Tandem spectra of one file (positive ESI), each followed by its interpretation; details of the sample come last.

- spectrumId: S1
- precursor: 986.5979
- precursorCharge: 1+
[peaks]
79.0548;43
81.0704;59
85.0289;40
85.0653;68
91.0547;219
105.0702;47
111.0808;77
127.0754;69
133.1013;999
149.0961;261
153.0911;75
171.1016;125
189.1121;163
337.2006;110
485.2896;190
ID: [2M+NH4]+ of C29H40O6, probably CCCc1ccc(C2OC(C(O)CO)C3OC(c4ccc(CCC)cc4)OC(CCC)C3O2)cc1. Another ion of the same compound would help confirm this. Observed at 7.7 min.
Assigned peaks: 79.0548 = C6H7+; 81.0704 = C6H9+; 85.0289 = C4H5O2+; 85.0653 = C5H9O+; 91.0547 = C7H7+ benzyl/tropylium; 105.0702 = C8H9+; 111.0808 = C7H11O+; 127.0754 = C7H11O2+; 133.1013 = C10H13+; 149.0961 = C10H13O+; 153.0911 = C9H13O2+; 171.1016 = C9H15O3+; 189.1121 = C9H17O4+; 337.2006 = C19H29O5+; 485.2896 = C29H41O6+

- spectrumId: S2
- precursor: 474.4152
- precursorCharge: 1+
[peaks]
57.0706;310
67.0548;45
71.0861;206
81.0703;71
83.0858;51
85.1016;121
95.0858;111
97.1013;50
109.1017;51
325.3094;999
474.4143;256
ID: Best ion formula, uncertain: C27H56NO5+. Another ion of the same compound would help confirm this. Observed at 7.5 min.

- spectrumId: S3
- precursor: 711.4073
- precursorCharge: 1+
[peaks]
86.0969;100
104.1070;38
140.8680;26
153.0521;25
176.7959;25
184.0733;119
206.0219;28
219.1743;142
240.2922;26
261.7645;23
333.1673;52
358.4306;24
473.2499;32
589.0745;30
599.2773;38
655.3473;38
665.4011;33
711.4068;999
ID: Mass differences fit C4H8 to 655.3473. Fragments with one fitting formula: 104.1070 C5H14NO+, 86.0969 C5H12N+. Tentative formulas, best first: C36H59N2O12+ (score 0.20, explains 59%). Observed at 7.9 min.

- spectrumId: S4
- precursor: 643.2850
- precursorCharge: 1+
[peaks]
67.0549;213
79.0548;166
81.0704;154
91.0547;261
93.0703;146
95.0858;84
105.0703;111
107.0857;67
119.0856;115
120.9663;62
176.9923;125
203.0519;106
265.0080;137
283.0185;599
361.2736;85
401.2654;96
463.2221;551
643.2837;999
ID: Ion C29H49NaO12P+, likely [M+Na]+ of C29H49O12P; structure open. Likely class: Glycerophospholipids. Observed at 7.5 min.
Assigned peaks: 67.0549 = C5H7+; 79.0548 = C6H7+; 81.0704 = C6H9+; 91.0547 = C7H7+; 93.0703 = C7H9+; 95.0858 = C7H11+; 105.0703 = C8H9+; 107.0857 = C8H11+; 119.0856 = C9H11+; 176.9923 = C3H7NaO5P+; 265.0080 = C6H11NaO8P+; 283.0185 = C6H13NaO9P+; 463.2221 = C23H37NaO6P+ loss of C6H12O6; 643.2837 = precursor

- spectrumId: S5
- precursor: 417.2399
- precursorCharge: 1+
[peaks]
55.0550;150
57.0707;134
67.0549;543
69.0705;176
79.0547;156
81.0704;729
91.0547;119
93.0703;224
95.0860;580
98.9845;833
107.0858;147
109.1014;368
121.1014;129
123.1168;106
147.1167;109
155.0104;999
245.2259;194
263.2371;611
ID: Best ion formula, uncertain: C21H38O6P+. Observed at 7.9 min.
Assigned peaks: 55.0550 = C4H7+; 57.0707 = C4H9+; 67.0549 = C5H7+; 69.0705 = C5H9+; 79.0547 = C6H7+; 81.0704 = C6H9+; 91.0547 = C7H7+; 93.0703 = C7H9+; 95.0860 = C7H11+; 98.9845 = H4O4P+; 107.0858 = C8H11+; 109.1014 = C8H13+; 121.1014 = C9H13+; 123.1168 = C9H15+; 147.1167 = C11H15+; 155.0104 = C3H8O5P+; 263.2371 = C18H31O+ loss of C3H7O5P
Candidates for C21H37O6P [M+H]+, with the chance of each: 43% CPA(18:2(9Z,12Z)/0:0), CCCCCC=CCC=CCCCCCCCC(=O)OCC1COP(=O)(O)O1; 57% something else

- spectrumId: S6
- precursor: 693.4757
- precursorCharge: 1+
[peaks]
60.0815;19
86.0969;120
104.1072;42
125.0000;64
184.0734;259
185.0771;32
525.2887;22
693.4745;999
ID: Fragments with one fitting formula: 104.1072 C5H14NO+, 86.0969 C5H12N+, 60.0815 C3H10N+. Observed at 7.3 min.

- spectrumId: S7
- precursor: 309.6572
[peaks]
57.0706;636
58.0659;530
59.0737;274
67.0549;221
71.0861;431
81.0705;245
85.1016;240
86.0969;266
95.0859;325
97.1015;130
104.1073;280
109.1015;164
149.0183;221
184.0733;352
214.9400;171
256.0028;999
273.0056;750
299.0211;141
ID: Fragments with one fitting formula: 109.1015 C8H13+, 104.1073 C5H14NO+, 97.1015 C7H13+, 95.0859 C7H11+, 86.0969 C5H12N+, 85.1016 C6H13+, 81.0705 C6H9+, 71.0861 C5H11+, 67.0549 C5H7+, 58.0659 C3H8N+, 57.0706 C4H9+. Observed at 7.2 min.

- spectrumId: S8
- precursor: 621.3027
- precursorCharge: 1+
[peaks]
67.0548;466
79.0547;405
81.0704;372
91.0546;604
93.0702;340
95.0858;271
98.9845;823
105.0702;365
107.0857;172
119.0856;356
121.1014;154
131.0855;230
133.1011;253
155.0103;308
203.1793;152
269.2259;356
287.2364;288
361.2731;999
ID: Tentatively the lipid LPI 20:4 (C29H49O12P, [M+H]+). Observed at 7.5 min.
Assigned peaks: 67.0548 = C5H7+; 79.0547 = C6H7+; 81.0704 = C6H9+; 91.0546 = C7H7+; 93.0702 = C7H9+; 95.0858 = C7H11+; 98.9845 = H4O4P+; 105.0702 = C8H9+; 107.0857 = C8H11+; 119.0856 = C9H11+; 121.1014 = C9H13+; 131.0855 = C10H11+; 133.1011 = C10H13+; 155.0103 = C3H8O5P+; 203.1793 = C15H23+; 269.2259 = C20H29+; 287.2364 = C20H31O+; 361.2731 = C23H37O3+

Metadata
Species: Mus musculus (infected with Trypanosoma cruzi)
MS platform: Q Exactive
Method: polar C18, positive mode, Q Exactive
Treatment: carnitine
Material: blood plasma
Latitude and longitude as deposited: 35.19 N, 97.44 W
Health: acute Chagas disease
Extract: methanol (100%)
Project: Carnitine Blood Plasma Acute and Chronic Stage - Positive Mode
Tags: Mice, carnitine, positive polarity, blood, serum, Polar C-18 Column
